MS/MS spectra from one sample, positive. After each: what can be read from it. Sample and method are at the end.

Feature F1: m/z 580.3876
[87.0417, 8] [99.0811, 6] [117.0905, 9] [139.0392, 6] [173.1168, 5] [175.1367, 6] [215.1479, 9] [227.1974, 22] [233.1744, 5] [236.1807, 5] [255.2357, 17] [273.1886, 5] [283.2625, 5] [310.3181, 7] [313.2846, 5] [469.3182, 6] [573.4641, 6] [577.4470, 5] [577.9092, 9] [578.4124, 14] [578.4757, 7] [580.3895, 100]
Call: By mass alone: 139.0392 C7H7O3+, 99.0811 C6H11O+. No confident formula. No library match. Observed at 546 s.

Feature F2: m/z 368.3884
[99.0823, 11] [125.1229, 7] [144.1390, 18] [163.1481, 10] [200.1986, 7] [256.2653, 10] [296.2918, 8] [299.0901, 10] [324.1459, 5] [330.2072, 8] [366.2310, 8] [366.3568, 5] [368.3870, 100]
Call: The ion is C24H50NO+. This scan alone may not settle the call. Observed at 534 s.

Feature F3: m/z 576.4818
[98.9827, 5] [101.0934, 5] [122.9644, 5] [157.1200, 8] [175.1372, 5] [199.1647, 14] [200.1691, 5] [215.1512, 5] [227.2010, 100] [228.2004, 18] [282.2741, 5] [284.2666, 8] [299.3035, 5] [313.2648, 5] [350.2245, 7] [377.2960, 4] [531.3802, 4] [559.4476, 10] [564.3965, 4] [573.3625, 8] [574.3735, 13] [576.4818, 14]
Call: Likely formula C32H62O7 ([M+NH4]+, ion C32H66NO7+). This scan alone may not settle the call. Observed at 555 s.
Structure candidates for C32H62O7 [M+NH4]+, most likely first: CCCCCCCCCCCC(=O)OCCOCCOCCOCCOC(=O)CCCCCCCCCCC (24%); none of these (76%)
Peak assignments: 227.2010: C14H27O2+; 576.4818: C32H66NO7+ (precursor)

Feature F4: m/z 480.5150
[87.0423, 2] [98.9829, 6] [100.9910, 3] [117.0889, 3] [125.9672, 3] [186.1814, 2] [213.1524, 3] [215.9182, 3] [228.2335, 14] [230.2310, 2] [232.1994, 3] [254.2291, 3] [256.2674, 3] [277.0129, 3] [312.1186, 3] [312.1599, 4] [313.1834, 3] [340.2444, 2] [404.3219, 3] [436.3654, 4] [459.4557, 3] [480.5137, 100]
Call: Tentative composition C32H66NO+. This scan alone may not settle the call. Observed at 571 s.

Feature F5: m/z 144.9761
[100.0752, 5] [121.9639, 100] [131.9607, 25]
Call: Likely inorganic or metal-containing ion. Observed at 584 s.

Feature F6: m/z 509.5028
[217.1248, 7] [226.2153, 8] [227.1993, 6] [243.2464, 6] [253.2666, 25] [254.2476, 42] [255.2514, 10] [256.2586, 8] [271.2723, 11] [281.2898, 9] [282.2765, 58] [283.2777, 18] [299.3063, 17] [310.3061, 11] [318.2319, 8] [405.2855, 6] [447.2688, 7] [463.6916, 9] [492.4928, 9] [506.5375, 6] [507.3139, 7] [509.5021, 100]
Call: Tentative composition C32H65N2O2+. This scan alone may not settle the call. Observed at 581 s.

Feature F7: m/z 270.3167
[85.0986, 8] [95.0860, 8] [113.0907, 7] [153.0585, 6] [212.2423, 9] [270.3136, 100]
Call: The ion is C18H40N+. This scan alone may not settle the call. Observed at 549 s.

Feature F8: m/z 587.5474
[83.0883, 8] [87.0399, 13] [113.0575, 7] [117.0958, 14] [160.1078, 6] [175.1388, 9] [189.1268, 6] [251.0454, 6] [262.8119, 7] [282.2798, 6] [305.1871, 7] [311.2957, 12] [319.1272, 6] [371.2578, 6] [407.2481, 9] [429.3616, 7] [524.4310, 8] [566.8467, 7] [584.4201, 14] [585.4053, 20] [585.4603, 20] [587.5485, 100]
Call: Tentative composition C36H72N2NaO2+. Another ion of the same compound would help confirm this. Observed at 536 s.

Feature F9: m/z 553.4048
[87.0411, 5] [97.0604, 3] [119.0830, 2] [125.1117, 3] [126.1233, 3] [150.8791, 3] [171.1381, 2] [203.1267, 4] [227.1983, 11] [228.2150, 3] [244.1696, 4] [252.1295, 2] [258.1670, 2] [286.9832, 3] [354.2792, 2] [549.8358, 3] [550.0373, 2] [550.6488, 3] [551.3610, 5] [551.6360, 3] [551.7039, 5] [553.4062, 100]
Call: Tentative composition C30H58NaO7+. This scan alone may not settle the call. Observed at 526 s.

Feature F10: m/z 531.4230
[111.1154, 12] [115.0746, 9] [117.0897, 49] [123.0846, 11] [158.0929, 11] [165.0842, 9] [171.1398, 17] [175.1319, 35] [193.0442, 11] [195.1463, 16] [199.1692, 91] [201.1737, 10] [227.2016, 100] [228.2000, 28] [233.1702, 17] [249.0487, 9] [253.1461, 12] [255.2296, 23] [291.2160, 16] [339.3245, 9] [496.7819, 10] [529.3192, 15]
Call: The ion is C30H59O7+. This scan alone may not settle the call. Observed at 527 s.

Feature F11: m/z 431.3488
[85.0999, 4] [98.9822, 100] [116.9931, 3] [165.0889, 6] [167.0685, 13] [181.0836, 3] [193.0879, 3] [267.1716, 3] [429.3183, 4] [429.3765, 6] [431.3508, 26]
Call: Tentative composition C28H47O3+. This scan alone may not settle the call. Much of the strong signal is not assigned to this ion. Observed at 543 s.

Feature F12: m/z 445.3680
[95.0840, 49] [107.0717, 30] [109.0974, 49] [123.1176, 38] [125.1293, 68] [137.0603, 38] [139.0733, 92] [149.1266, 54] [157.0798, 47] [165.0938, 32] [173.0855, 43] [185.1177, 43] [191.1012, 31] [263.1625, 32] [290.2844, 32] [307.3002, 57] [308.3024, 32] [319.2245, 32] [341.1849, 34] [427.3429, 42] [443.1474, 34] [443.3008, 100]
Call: Tentative composition C29H49O3+. Observed at 540 s.

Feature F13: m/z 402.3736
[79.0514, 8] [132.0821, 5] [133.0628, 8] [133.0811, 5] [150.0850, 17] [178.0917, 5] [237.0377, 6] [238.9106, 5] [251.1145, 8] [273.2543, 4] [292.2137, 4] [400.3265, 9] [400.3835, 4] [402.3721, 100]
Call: Tentative composition C27H48NO+. This scan alone may not settle the call. Observed at 545 s.

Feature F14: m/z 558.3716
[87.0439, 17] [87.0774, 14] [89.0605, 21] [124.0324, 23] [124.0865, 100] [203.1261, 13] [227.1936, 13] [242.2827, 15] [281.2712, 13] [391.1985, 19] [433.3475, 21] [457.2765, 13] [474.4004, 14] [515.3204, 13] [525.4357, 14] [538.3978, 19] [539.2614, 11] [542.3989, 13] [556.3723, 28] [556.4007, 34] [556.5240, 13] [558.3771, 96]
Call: By mass alone: 89.0605 C4H9O2+, 87.0439 C4H7O2+. Possible markers: 89.0605 (polyethylene glycol unit). No confident formula. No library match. Observed at 549 s.

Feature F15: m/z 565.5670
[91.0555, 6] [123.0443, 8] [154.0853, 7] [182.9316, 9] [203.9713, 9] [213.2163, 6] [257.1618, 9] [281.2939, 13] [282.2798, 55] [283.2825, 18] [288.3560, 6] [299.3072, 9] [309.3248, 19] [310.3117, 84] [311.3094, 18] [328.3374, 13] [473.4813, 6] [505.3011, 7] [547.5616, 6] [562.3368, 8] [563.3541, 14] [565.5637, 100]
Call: Tentative composition C36H73N2O2+. Observed at 530 s.
Structure candidates for C36H72N2O2 [M+H]+, most likely first: N-[2-(hexadecanoylamino)ethyl]octadecanamide, CCCCCCCCCCCCCCCCCC(=O)NCCNC(=O)CCCCCCCCCCCCCCC (32%); N-[4-(hexadecanoylamino)butyl]hexadecanamide, CCCCCCCCCCCCCCCC(=O)NCCCCNC(=O)CCCCCCCCCCCCCCC (7%); none of these (61%)
Peak assignments: 123.0443: C7H7O2+; 154.0853: C8H12NO2+; 281.2939: C18H37N2+; 282.2798: C18H36NO+; 309.3248: C20H41N2+; 310.3117: C20H40NO+; 565.5637: C36H73N2O2+ (precursor)

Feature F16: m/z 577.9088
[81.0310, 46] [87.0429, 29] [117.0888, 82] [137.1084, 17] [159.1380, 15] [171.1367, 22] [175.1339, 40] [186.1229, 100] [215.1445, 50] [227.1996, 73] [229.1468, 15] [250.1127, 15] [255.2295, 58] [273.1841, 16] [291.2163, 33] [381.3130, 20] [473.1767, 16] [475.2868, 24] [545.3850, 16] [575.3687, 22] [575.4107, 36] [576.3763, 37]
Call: By mass alone: 159.1380 C9H19O2+, 87.0429 C4H7O2+. No confident formula. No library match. Observed at 546 s.

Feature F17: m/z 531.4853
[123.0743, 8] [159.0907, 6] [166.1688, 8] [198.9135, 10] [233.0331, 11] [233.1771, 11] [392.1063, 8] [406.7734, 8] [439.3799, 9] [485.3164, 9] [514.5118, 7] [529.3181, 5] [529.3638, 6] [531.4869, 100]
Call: Tentative composition C32H64N2NaO2+. Another ion of the same compound would help confirm this. Observed at 583 s.

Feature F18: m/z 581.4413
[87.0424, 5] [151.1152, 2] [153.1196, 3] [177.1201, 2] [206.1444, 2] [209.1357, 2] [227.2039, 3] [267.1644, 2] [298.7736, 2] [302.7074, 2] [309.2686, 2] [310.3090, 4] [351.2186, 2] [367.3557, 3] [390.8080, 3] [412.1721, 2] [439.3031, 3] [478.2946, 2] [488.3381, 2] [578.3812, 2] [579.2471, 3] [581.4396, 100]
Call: Tentative composition C32H62NaO7+. Another ion of the same compound would help confirm this. Observed at 551 s.

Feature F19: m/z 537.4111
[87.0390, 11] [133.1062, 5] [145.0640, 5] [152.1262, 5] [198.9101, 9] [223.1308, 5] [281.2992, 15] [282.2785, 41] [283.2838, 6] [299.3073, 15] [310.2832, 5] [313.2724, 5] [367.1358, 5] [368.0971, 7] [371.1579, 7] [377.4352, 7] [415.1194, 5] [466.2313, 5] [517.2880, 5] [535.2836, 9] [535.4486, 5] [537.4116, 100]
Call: Tentative composition C30H58NaO6+. Another ion of the same compound would help confirm this. Observed at 559 s.

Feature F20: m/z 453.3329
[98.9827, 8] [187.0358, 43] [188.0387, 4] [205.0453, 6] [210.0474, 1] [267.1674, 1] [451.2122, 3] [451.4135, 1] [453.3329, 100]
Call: Tentative composition C30H45O3+. This scan alone may not settle the call. Observed at 553 s.

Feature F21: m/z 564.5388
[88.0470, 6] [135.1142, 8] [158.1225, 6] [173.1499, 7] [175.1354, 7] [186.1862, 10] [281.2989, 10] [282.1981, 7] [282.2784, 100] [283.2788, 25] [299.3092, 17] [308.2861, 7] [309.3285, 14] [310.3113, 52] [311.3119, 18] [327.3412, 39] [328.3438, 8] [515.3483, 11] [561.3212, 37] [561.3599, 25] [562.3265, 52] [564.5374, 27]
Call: Probably Cer 36:2;O2, C36H69NO3, as [M+H]+. Much of the strong signal is not assigned to this ion. Observed at 568 s.

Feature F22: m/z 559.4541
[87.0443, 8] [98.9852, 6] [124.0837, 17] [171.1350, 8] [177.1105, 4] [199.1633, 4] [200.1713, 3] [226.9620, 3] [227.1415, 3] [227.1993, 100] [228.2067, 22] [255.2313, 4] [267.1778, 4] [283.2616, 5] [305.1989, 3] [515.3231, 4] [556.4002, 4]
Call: Tentatively CCCCCCCCCCCC(=O)OCCOCCOCCOCCOC(=O)CCCCCCCCCCC or a related isomer (C32H62O7, [M+H]+). Observed at 554 s.
Structure candidates for C32H62O7 [M+H]+, most likely first: CCCCCCCCCCCC(=O)OCCOCCOCCOCCOC(=O)CCCCCCCCCCC (62%); none of these (38%)
Peak assignments: 87.0443: C4H7O2+; 227.1993: C14H27O2+; 283.2616: C18H35O2+

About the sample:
Sample origin: Homo sapiens
Instrument: maXis impact HD
Preparation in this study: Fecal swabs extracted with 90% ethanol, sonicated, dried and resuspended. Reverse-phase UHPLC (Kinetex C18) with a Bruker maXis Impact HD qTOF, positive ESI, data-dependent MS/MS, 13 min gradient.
Extract: 90% ethanol-water
Material: stool (fecal swab)
Method: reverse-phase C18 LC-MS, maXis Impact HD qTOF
Project: American Gut Phase 1 - Metabolomics
